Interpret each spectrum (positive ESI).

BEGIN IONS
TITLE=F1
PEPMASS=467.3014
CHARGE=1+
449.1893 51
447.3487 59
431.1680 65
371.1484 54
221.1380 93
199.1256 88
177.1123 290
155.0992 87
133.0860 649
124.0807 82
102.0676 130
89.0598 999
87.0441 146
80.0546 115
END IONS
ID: Fragments with one fitting formula: 133.0860 C6H13O3+, 89.0598 C4H9O2+, 87.0441 C4H7O2+. Possible markers: 133.0860 (polyethylene glycol unit), 89.0598 (polyethylene glycol unit). Observed at 324 s.

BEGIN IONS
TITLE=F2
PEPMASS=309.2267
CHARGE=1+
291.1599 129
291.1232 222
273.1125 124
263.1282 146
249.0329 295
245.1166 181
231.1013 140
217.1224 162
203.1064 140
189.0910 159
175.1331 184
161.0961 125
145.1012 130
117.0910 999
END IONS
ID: Fragments with one fitting formula: 117.0910 C6H13O2+. Observed at 325 s.

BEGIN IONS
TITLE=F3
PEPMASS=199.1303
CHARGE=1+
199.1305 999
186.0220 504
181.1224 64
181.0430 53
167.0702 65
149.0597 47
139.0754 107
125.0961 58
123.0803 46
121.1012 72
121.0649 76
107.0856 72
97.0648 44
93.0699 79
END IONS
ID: Fragments with one fitting formula: 125.0961 C8H13O+, 123.0803 C8H11O+. Observed at 325 s.

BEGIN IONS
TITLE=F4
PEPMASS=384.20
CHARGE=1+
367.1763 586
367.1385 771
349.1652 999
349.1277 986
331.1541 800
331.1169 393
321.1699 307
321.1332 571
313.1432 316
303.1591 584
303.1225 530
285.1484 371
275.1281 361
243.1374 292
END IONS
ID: Unassigned. Observed at 326 s.

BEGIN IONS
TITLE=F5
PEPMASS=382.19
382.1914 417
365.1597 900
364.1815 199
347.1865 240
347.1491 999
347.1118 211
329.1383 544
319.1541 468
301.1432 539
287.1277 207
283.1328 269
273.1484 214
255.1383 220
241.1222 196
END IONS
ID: Reads as metal adduct ion. Estimated probability 0.83. Observed at 326 s.

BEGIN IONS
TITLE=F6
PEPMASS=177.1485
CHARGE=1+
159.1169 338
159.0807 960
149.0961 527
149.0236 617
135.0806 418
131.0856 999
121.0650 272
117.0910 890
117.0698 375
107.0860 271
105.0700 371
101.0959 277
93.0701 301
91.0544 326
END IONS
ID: Fragments with one fitting formula: 117.0910 C6H13O2+, 101.0959 C6H13O+. Observed at 326 s.

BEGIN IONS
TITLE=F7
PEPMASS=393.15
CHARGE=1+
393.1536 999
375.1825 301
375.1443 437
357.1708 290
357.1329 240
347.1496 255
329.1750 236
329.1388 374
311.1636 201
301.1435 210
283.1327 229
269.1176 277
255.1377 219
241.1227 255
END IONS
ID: Likely calcium adduct ion: CaC15H31NO6S+. Estimated probability 0.52. Observed at 329 s.

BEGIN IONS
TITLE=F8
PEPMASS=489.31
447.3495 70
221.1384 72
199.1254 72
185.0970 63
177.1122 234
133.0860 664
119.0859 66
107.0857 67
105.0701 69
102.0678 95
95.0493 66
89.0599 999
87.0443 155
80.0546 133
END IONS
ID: Ion formula probably C21H46NO11+. The selected precursor is its M+1 isotope peak. Estimated probability 0.53. Observed at 330 s.

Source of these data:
Source given for the study: environmental samples
Instrument: Q Exactive
Sample: extract: solid-phase extraction (PPL); setting: coral reef, Moorea; material: reef seawater dissolved organic matter (PPL extract)
Dataset: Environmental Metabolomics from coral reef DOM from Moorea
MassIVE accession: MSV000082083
